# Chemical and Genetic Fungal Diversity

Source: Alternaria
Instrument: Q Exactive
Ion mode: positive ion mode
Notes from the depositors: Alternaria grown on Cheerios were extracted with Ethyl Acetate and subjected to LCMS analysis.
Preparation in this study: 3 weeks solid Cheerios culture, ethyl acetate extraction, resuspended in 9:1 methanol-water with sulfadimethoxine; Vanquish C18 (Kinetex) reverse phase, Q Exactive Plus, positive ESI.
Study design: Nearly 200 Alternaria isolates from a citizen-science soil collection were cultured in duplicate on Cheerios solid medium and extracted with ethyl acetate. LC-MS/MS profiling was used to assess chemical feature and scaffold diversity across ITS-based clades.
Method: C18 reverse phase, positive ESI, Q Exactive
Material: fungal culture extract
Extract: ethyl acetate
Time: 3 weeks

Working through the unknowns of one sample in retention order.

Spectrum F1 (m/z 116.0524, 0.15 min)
93.0365 100
69.0698 48 C5H9+
70.0651 34 C4H8N+
75.0259 23 C3H7S+
55.0545 18 C4H7+
97.0647 13
57.0700 13 C4H9+
89.0595 11
70.0731 9
73.0647 9
98.0598 8
74.9375 6
59.0493 6
88.0755 6
71.0492 5
75.0440 5
92.9481 5
87.0439 4
99.0438 4
73.0282 4
69.0335 4
74.0598 4
72.0806 4
98.0963 4
94.0359 4
101.0834 3
116.0526 3 precursor
57.0337 3
Tentative composition C5H10NS+. Estimated probability 0.69.
Possible structures for C5H9NS [M+H]+ (probability): Butyl isothiocyanate, CCCCN=C=S 7%; Isobutyl isothiocyanate, CC(C)CN=C=S 4%; none of these 89%

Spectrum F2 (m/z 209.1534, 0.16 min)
209.1529 100 precursor
149.0233 19
191.0699 15
107.0853 13 C8H11+
181.0495 13
81.0697 12 C6H9+
191.1061 12
57.0702 7 C4H9+
93.0699 7 C7H9+
149.0961 7 C10H13O+
177.0542 7
163.0753 7
69.0698 6 C5H9+
121.1011 6
153.0911 6 C9H13O2+
109.1010 6 C8H13+
149.1321 5 C11H17+
95.0852 5 C7H11+
135.0806 5 C9H11O+
163.1115 5 C11H15O+
135.1161 5 C10H15+
167.0696 5
69.0337 5 C4H5O+
123.1164 5 C9H15+
67.0542 5 C5H7+
95.0494 5 C6H7O+
105.0701 4 C8H9+
83.0492 4 C5H7O+
Tentative composition C13H21O2+. Estimated probability 0.86.

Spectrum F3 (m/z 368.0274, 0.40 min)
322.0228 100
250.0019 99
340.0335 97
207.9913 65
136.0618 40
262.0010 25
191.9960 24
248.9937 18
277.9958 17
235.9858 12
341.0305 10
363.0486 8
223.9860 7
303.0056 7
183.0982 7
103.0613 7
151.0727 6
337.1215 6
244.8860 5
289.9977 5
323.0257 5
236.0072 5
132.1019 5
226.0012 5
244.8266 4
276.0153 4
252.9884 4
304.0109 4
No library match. Tentative formulas, best first: C14H11ClN3O7+ 0.31. Mass differences fit CO to 340.0335, CH2O2 to 322.0228, C5H8O4 to 235.9858, C6H8O6 to 191.9960. By mass alone: 136.0618 C5H6N5+.
